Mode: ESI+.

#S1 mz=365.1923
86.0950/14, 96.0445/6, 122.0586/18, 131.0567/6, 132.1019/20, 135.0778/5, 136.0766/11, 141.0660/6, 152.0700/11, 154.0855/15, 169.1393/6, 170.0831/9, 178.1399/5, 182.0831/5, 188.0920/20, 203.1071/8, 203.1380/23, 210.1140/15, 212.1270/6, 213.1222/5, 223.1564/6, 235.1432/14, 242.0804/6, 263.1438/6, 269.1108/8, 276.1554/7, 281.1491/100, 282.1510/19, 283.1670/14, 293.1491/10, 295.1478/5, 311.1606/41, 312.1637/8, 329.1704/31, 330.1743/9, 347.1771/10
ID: Ion C15H29N2O8+, likely [M+H]+ of C15H28N2O8; structure open. Retention 1.3 min.
Fragment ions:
  329.1704: C15H25N2O6+
  311.1606: C15H23N2O5+
  295.1478: C11H23N2O7+
  293.1491: C15H21N2O4+
  281.1491: C14H21N2O4+
  235.1432: C13H19N2O2+
  213.1222: C10H17N2O3+
  212.1270: C11H18NO3+
  203.1380: C9H19N2O3+
  203.1071: C13H15O2+
  188.0920: C8H14NO4+
  154.0855: C8H12NO2+
  152.0700: C8H10NO2+
  141.0660: C6H9N2O2+
  132.1019: C6H14NO2+
  96.0445: C5H6NO+

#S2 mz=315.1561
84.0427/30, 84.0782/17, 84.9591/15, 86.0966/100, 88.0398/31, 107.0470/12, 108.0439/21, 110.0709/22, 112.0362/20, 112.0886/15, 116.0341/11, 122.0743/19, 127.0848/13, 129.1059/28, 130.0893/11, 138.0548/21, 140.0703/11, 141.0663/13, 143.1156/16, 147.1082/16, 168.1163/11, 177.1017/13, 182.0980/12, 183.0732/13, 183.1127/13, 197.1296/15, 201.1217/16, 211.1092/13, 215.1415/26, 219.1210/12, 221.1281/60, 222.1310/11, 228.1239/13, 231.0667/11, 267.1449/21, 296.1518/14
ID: Best ion formula, uncertain: C14H23N2O6+. This scan alone may not settle the call. Retention 1.3 min.

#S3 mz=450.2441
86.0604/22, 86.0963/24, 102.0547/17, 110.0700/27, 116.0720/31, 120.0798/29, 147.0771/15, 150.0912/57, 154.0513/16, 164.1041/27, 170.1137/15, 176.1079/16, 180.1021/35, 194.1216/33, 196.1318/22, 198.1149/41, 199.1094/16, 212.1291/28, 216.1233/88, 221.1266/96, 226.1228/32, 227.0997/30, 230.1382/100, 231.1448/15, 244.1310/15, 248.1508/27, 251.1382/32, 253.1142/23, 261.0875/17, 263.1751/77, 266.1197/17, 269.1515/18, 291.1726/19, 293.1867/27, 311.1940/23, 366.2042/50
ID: Low-mass fragments fit 150.0912 C9H12NO+, 120.0798 C8H10N+, 102.0547 C4H8NO2+, 86.0963 C5H12N+, 86.0604 C4H8NO+. Possible markers: 120.0798 (phenylalanine immonium), 86.0963 (leucine or isoleucine immonium). No formula scored well. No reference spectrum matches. Retention 1.3 min.

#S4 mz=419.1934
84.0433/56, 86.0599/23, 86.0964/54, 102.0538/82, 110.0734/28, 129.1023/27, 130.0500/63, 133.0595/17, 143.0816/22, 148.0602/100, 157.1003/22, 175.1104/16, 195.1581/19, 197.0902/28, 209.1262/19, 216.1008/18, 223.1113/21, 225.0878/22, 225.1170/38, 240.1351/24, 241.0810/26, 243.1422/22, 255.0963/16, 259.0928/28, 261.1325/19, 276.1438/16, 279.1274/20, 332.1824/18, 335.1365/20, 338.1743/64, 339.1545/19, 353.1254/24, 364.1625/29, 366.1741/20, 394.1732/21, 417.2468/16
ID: Low-mass fragments fit 157.1003 C12H13+, 130.0500 C5H8NO3+, 129.1023 C6H13N2O+, 102.0538 C4H8NO2+, 86.0964 C5H12N+, 86.0599 C4H8NO+, 84.0433 C4H6NO+. Possible markers: 86.0964 (leucine or isoleucine immonium), 84.0433 (glutamate or glutamine fragment). No formula scored well. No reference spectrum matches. Retention 1.4 min.

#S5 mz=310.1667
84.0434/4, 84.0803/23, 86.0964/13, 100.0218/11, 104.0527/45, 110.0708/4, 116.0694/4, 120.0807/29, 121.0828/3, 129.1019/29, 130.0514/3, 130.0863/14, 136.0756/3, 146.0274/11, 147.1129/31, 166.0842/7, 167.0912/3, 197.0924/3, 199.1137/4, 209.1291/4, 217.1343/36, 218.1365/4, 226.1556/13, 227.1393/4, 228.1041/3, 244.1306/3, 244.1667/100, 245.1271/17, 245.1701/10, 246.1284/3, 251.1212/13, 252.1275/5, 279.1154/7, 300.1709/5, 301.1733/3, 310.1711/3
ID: Low-mass fragments fit 130.0863 C6H12NO2+, 120.0807 C8H10N+, 86.0964 C5H12N+, 84.0803 C5H10N+. Possible markers: 120.0807 (phenylalanine immonium), 84.0803 (lysine or pipecolate immonium). No formula scored well. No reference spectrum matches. Retention 2.4 min.

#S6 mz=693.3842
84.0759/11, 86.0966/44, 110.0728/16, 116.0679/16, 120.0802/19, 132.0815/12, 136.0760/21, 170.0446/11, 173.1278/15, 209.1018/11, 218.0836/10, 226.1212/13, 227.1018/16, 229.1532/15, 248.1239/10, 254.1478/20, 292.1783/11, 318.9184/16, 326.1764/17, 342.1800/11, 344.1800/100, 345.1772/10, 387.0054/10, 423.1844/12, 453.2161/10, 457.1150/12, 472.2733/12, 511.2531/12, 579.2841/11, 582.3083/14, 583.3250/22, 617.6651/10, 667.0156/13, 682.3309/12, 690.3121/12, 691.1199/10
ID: Low-mass fragments fit 136.0760 C8H10NO+, 120.0802 C8H10N+, 86.0966 C5H12N+. Possible markers: 136.0760 (tyrosine immonium), 120.0802 (phenylalanine immonium), 86.0966 (leucine or isoleucine immonium). No formula scored well. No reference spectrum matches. Retention 3.2 min.

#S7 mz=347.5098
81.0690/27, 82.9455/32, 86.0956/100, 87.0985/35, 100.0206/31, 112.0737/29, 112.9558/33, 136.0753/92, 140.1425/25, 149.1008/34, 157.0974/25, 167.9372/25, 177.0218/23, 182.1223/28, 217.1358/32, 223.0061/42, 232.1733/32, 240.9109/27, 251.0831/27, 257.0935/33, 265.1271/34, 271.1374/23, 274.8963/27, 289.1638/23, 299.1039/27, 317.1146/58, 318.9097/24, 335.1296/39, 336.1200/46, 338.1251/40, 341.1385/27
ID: Low-mass fragments fit 140.1425 C9H18N+, 86.0956 C5H12N+, 81.0690 C6H9+. Possible markers: 86.0956 (leucine or isoleucine immonium). No formula scored well. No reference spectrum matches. Retention 3.3 min.

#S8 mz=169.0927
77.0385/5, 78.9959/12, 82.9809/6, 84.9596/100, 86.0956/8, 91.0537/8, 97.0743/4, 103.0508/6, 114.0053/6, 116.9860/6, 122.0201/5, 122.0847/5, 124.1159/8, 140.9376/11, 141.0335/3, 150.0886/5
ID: Low-mass fragments fit 86.0956 C5H12N+. No formula scored well. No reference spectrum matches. Retention 4.2 min.

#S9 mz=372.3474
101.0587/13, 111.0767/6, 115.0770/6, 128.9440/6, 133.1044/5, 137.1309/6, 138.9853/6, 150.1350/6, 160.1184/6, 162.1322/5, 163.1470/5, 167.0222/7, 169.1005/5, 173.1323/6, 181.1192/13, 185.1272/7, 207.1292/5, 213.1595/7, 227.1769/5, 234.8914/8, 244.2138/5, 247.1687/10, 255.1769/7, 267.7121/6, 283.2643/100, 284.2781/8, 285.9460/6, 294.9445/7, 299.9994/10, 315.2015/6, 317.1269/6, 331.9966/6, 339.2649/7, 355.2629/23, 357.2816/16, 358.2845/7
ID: Best ion formula, uncertain: C22H46NO3+. Retention 6.1 min.

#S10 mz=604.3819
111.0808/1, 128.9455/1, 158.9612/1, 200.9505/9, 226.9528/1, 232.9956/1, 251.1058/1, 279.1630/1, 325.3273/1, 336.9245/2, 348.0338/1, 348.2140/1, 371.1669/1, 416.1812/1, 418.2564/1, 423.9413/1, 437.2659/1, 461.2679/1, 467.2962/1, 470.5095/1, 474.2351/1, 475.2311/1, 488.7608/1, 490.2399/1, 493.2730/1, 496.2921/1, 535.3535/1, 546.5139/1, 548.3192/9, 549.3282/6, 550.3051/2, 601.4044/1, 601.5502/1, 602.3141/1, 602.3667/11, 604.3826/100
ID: Precursor loses C4H8 to 548.3192. Low-mass fragments fit 111.0808 C7H11O+. No formula scored well. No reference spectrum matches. Retention 7.0 min.

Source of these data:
Organism or sample type: Cutibacterium acnes
MS platform: maXis
Medium: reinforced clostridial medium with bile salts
Time: 72 h anaerobic incubation
Method: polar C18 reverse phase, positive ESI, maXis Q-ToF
Material: bacterial culture
Extract: methanol
Strain: Propionibacterium acnes HL086PA1
Title: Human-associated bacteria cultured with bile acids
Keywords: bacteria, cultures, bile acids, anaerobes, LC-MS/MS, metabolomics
